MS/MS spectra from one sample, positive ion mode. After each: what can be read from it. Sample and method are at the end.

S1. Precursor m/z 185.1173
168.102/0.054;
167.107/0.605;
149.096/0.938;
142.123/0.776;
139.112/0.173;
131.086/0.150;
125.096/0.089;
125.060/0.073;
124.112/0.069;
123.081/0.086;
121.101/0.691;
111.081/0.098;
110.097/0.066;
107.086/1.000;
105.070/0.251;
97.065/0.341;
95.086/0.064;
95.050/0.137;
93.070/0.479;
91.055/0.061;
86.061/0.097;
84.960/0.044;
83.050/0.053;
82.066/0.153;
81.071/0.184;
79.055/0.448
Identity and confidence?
Peaks explained: 149.096 C10H13O+, 121.101 C9H13+, 107.086 C8H11+. C10H17O3+; most likely C10H16O3 as [M+H]+. No structure assigned. Estimated probability 0.90. Retention time: 3.6 min.
Ranked candidates for C10H16O3 [M+H]+: 16% 3-isopropenyl-6-oxoheptanoic acid, C=C(C)C(CCC(C)=O)CC(=O)O; 8% CC(=O)CCCCC1CCC(=O)O1 (in silico); 76% something else

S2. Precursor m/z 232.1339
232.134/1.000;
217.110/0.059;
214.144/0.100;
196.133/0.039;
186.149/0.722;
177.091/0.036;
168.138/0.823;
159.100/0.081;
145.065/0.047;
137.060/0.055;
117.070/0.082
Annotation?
Main product ions: 145.065 C10H9O+, 137.060 C8H9O2+, 117.070 C9H9+. Best ion formula, uncertain: C14H18NO2+. Retention time: 3.3 min.

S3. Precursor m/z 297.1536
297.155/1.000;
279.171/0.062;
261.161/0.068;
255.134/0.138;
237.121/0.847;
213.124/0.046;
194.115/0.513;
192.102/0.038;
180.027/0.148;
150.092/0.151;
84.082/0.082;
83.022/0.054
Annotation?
Low-mass fragments fit 84.082 C5H10N+. Retention time: 3.6 min.

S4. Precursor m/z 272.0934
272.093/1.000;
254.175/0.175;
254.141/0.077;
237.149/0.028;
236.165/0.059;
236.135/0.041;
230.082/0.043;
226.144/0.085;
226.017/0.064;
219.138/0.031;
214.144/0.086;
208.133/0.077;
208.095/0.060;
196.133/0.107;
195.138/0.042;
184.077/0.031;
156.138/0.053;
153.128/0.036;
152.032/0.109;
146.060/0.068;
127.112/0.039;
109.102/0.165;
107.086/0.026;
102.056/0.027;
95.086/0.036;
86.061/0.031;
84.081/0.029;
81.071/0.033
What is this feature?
Mass differences fit C2H2O to 230.082. Low-mass fragments fit 153.128 C10H17O+, 86.061 C4H8NO+, 81.071 C6H9+. Retention time: 3.2 min.

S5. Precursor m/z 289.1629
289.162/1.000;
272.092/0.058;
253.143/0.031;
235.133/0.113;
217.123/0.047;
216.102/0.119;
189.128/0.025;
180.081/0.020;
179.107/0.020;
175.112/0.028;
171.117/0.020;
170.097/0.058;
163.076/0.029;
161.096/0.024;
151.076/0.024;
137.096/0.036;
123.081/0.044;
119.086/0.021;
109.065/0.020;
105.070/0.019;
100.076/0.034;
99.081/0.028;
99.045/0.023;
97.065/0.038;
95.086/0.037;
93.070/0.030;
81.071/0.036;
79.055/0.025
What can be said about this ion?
Mass differences fit 2 H2O to 253.143. Low-mass fragments fit 123.081 C8H11O+, 97.065 C6H9O+, 95.086 C7H11+. Retention time: 3.3 min.

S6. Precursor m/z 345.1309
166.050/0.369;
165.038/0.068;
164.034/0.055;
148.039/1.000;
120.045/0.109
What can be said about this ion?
Fragment formulas: 166.050 C8H8NO3+, 164.034 C8H6NO3+, 148.039 C8H6NO2+, 120.045 C7H6NO+. C14H21N2O8+; most likely C14H17NO8 as [M+NH4]+. No structure assigned. Estimated probability 0.87. Retention time: 3.0 min.
Ranked candidates for C14H17NO8 [M+NH4]+: 23% HBOA + O-Hex, O=C1Nc2ccccc2OC1OC1OC(CO)C(O)C(O)C1O; 7% O=C1Oc2ccccc2NC1OC1OC(CO)C(O)C(O)C1O; 7% O=C1C(OC2OC(CO)C(O)C(O)C2O)c2ccccc2N1O (in silico); 63% something else

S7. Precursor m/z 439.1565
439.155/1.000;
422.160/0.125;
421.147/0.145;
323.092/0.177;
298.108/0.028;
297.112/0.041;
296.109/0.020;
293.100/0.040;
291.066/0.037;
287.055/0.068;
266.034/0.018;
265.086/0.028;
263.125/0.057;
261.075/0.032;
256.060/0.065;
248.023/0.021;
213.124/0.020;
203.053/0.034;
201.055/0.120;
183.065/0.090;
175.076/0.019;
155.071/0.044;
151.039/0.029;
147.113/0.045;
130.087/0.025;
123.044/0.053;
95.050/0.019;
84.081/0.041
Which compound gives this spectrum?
Mass differences fit H2O to 421.147, C6H10O4 to 293.100, C6H8O6 to 263.125. Low-mass fragments fit 155.071 C8H11O3+, 147.113 C6H15N2O2+, 123.044 C7H7O2+. Retention time: 3.4 min.

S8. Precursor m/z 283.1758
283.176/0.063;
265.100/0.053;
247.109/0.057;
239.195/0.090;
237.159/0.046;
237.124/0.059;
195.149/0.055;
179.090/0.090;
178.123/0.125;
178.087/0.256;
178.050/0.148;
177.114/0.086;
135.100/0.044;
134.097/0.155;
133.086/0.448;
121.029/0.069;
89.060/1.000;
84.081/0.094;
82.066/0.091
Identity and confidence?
Assigned ions: 177.114 C8H17O4+, 133.086 C6H13O3+, 89.060 C4H9O2+. C12H27O7+; most likely C12H26O7 as [M+H]+. No structure assigned. Estimated probability 0.73. Retention time: 2.8 min.
Ranked candidates for C12H26O7 [M+H]+: 20% Hexaethylene glycol, OCCOCCOCCOCCOCCOCCO; 80% something else

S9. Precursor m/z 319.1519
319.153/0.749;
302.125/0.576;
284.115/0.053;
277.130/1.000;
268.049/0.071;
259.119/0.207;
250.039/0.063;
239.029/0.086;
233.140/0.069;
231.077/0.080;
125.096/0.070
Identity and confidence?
Main product ions: 302.125 C14H16N5O3+, 277.130 C13H17N4O3+, 259.119 C13H15N4O2+. Best ion formula, uncertain: C14H19N6O3+. Estimated probability 0.77. Retention time: 3.0 min.

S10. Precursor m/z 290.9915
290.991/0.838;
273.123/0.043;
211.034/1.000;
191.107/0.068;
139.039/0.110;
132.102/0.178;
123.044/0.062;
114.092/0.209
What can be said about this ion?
Mass differences fit SO3 to 211.034. Low-mass fragments fit 139.039 C7H7O3+, 123.044 C7H7O2+. Retention time: 2.8 min.

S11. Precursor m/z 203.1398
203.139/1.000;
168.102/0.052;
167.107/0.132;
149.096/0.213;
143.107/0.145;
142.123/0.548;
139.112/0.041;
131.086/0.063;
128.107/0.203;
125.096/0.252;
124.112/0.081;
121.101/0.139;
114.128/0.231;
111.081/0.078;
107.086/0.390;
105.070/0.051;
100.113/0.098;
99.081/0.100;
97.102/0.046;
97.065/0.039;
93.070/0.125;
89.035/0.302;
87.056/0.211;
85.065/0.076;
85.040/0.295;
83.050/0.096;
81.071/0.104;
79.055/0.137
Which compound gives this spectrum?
Fragments: 142.123 C8H16NO+, 125.096 C8H13O+, 114.128 C7H16N+, 107.086 C8H11+, 89.035 C2H5N2O2+, 85.040 C3H5N2O+. C9H19N2O3+; most likely C9H18N2O3 as [M+H]+. No structure assigned. Estimated probability 0.77. Retention time: 3.3 min.

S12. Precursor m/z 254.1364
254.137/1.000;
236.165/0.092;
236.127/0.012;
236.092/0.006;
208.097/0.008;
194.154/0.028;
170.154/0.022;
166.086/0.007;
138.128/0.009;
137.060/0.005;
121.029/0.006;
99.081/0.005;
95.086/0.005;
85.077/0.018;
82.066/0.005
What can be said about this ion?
Ion formula C11H21NNaO4+; adduct and structure open. Another ion of the same compound would help confirm this. Retention time: 3.6 min.

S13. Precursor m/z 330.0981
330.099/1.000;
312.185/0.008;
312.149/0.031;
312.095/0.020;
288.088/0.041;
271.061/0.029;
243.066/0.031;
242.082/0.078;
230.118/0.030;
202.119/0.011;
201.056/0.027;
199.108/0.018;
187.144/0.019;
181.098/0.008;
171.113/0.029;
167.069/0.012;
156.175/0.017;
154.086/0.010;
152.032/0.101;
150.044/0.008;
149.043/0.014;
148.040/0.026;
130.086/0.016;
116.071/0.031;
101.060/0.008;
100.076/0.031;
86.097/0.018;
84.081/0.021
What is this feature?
C12H21NNaO6S+; most likely C12H21NO6S as [M+Na]+. No structure assigned. Likely class: Carboxylic acids and derivatives. Another ion of the same compound would help confirm this. Estimated probability 0.86. Retention time: 3.0 min.

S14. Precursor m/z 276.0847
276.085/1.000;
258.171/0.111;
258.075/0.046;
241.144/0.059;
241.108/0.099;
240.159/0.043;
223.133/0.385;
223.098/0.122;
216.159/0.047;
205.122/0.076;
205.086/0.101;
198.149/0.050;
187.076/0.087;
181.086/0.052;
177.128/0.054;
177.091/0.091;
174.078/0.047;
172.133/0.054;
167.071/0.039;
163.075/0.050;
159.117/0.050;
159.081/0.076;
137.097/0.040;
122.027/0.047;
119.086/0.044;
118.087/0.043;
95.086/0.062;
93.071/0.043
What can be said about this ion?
Ion formula C12H15NNaO5+; adduct and structure open. Another ion of the same compound would help confirm this. Retention time: 3.0 min.

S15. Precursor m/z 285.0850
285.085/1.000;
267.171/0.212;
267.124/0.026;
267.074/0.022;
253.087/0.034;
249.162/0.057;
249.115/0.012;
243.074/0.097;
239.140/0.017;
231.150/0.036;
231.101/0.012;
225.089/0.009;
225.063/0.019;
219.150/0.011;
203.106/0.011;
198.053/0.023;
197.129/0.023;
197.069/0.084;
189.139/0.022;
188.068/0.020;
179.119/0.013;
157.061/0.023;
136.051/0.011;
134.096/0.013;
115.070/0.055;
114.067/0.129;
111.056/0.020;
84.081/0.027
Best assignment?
Fragments: 243.074 C11H12N2NaO3+, 198.053 C10H9NNaO2+, 197.069 C10H10N2NaO+, 84.081 C5H10N+. Best ion formula, uncertain: C13H14N2NaO4+. Retention time: 3.1 min.

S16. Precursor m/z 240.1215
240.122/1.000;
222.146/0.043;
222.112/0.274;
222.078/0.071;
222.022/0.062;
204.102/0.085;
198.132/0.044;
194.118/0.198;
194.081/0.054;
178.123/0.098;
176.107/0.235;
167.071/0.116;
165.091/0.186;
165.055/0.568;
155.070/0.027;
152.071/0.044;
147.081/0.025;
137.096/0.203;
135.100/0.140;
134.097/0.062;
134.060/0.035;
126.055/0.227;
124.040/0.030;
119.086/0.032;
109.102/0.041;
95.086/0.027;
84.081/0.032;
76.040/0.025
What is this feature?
Mass differences fit H2O to 222.112. Low-mass fragments fit 137.096 C9H13O+, 134.097 C9H12N+, 126.055 C6H8NO2+. Retention time: 3.3 min.

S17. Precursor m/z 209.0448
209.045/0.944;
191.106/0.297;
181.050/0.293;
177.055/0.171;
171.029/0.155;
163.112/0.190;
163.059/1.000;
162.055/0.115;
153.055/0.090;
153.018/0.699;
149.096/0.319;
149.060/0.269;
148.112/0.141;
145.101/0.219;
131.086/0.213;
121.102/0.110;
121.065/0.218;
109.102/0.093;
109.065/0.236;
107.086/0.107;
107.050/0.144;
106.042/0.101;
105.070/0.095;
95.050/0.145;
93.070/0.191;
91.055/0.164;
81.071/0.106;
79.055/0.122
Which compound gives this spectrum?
Fragment formulas: 181.050 C9H9O4+, 153.018 C7H5O4+, 121.065 C8H9O+, 109.065 C7H9O+, 93.070 C7H9+, 91.055 C7H7+. Best ion formula, uncertain: C10H9O5+. Retention time: 3.0 min.

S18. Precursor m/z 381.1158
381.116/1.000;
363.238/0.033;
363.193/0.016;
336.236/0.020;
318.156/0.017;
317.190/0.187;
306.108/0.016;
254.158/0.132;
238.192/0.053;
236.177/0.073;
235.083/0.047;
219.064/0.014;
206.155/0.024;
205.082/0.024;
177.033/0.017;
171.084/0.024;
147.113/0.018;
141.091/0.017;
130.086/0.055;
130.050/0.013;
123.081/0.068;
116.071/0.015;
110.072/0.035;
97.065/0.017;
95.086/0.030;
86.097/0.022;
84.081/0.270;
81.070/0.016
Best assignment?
Low-mass fragments fit 123.081 C8H11O+, 95.086 C7H11+, 84.081 C5H10N+. Retention time: 3.0 min.

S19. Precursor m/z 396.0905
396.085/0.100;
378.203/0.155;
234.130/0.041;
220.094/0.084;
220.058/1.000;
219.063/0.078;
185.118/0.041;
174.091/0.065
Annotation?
C15H19NNaO10+; most likely C15H19NO10 as [M+Na]+. No structure assigned. Another ion of the same compound would help confirm this. Estimated probability 0.84. Retention time: 2.7 min.

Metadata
Source: Mus musculus
Instrument: Q Exactive
Preparation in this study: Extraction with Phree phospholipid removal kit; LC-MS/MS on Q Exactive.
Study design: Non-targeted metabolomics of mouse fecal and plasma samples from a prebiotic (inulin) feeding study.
Sample metadata: extract: Phree phospholipid removal kit; treatment: inulin prebiotic
Title: Plasma and Fecal Samples
Tags: metabolomics, plasma
Accession: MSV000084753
